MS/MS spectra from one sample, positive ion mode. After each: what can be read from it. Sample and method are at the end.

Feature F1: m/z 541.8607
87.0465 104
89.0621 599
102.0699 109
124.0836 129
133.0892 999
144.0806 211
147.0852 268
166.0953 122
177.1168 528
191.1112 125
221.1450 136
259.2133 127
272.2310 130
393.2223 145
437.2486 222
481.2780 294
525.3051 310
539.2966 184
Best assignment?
Small ions: 144.0806 C10H10N+. No confident formula. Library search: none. Eluted at 372 s.

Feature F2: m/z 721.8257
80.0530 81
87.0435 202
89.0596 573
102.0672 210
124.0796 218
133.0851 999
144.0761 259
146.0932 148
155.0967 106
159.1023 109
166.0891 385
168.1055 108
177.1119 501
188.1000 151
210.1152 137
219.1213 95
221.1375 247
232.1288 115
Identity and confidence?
Small ions: 144.0761 C5H10N3O2+, 89.0596 C4H9O2+, 87.0435 C4H7O2+. Possible markers: 89.0596 (polyethylene glycol unit). No confident formula. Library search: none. Eluted at 300 s.

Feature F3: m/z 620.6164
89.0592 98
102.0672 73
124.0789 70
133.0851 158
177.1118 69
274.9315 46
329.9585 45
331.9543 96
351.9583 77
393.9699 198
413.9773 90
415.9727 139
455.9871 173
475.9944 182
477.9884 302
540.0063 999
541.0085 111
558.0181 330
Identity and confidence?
Reads as inorganic or metal-containing ion. Eluted at 285 s.

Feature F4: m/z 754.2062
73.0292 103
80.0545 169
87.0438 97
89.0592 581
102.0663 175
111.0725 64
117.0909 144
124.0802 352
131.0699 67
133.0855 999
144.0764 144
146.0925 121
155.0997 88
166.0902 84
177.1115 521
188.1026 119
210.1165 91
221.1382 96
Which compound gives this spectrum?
Small ions: 144.0764 C5H10N3O2+, 117.0909 C6H13O2+, 89.0592 C4H9O2+. Possible markers: 89.0592 (polyethylene glycol unit). No confident formula. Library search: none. Eluted at 294 s.

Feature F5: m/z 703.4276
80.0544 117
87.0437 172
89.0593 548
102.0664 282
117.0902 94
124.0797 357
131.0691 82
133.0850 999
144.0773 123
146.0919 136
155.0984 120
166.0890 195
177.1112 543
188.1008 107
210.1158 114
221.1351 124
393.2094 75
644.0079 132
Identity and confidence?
Small ions: 146.0919 C5H12N3O2+, 89.0593 C4H9O2+, 87.0437 C4H7O2+. Possible markers: 89.0593 (polyethylene glycol unit). No confident formula. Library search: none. Eluted at 291 s.

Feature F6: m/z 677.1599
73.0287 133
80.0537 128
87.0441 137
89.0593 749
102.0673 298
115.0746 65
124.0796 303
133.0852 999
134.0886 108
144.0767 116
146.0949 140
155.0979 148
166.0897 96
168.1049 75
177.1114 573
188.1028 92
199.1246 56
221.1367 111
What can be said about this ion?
Small ions: 89.0593 C4H9O2+, 87.0441 C4H7O2+, 73.0287 C3H5O2+. Possible markers: 89.0593 (polyethylene glycol unit). No confident formula. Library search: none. Eluted at 289 s.

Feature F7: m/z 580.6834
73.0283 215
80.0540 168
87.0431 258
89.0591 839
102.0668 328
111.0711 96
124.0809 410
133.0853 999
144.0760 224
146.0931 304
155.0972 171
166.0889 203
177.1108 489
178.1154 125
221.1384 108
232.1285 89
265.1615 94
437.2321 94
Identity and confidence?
Small ions: 144.0760 C5H10N3O2+, 89.0591 C4H9O2+, 73.0283 C3H5O2+. Possible markers: 89.0591 (polyethylene glycol unit). No confident formula. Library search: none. Eluted at 300 s.

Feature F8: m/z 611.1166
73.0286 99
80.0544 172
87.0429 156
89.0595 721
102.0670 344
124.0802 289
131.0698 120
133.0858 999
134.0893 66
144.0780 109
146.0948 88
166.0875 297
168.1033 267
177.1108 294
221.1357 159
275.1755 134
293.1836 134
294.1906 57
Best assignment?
Small ions: 131.0698 C6H11O3+, 89.0595 C4H9O2+, 73.0286 C3H5O2+. Possible markers: 89.0595 (polyethylene glycol unit). No confident formula. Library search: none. Eluted at 284 s.

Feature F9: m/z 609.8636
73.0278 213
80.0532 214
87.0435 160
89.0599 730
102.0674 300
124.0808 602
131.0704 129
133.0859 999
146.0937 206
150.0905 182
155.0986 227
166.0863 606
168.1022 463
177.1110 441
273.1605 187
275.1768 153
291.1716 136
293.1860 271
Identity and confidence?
Small ions: 150.0905 C9H12NO+, 89.0599 C4H9O2+, 73.0278 C3H5O2+. Possible markers: 89.0599 (polyethylene glycol unit). No confident formula. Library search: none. Eluted at 284 s.

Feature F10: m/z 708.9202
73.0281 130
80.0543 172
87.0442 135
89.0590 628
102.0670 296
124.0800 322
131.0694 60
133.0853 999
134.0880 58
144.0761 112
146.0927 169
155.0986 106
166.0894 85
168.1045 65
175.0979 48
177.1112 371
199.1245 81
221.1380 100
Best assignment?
Small ions: 89.0590 C4H9O2+, 87.0442 C4H7O2+, 73.0281 C3H5O2+. Possible markers: 89.0590 (polyethylene glycol unit). No confident formula. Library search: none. Eluted at 291 s.

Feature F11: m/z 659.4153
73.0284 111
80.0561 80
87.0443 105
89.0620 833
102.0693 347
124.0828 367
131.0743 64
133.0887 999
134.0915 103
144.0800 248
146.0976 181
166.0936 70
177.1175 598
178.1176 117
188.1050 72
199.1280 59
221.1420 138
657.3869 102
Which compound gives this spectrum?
Small ions: 144.0800 C10H10N+, 87.0443 C4H7O2+, 73.0284 C3H5O2+. No confident formula. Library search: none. Eluted at 288 s.

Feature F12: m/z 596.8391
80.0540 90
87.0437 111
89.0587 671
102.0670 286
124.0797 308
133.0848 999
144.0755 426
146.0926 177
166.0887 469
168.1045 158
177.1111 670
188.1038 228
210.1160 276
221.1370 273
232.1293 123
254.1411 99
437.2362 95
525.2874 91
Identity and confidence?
Small ions: 87.0437 C4H7O2+. No confident formula. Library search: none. Eluted at 299 s.

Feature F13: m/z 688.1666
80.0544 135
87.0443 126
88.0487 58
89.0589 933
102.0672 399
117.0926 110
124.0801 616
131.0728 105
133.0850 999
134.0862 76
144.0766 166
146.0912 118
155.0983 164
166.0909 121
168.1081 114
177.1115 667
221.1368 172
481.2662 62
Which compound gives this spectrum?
Small ions: 144.0766 C5H10N3O2+, 89.0589 C4H9O2+, 87.0443 C4H7O2+. Possible markers: 89.0589 (polyethylene glycol unit). No confident formula. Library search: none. Eluted at 290 s.

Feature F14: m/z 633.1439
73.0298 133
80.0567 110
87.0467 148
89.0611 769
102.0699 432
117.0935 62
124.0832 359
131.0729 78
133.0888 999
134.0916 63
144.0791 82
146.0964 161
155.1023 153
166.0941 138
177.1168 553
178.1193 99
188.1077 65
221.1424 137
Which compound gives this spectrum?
Small ions: 146.0964 C10H12N+. No confident formula. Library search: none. Eluted at 286 s.

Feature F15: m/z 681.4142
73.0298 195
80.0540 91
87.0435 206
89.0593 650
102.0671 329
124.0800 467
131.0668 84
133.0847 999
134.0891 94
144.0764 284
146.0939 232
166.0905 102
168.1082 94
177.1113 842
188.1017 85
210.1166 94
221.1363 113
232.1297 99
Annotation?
Small ions: 144.0764 C5H10N3O2+, 89.0593 C4H9O2+, 87.0435 C4H7O2+. Possible markers: 89.0593 (polyethylene glycol unit). No confident formula. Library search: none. Eluted at 289 s.

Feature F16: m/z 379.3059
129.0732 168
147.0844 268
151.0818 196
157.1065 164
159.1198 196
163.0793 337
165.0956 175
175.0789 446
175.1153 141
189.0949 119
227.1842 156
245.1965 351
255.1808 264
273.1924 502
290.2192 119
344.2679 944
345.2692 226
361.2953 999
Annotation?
Neutral losses: H2O + NH3 to 344.2679. No confident formula. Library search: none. Eluted at 285 s.

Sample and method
Source: Homo sapiens
MS platform: maXis
Preparation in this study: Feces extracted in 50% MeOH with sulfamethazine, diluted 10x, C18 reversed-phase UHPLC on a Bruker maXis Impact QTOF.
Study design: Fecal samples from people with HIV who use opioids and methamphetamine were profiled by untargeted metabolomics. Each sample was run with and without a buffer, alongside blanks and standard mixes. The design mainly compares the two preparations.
Extract: 50% methanol
Treatment: with buffer
Material: feces
Clinical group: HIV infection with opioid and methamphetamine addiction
Method: C18 RP-UHPLC, Bruker maXis Impact
Data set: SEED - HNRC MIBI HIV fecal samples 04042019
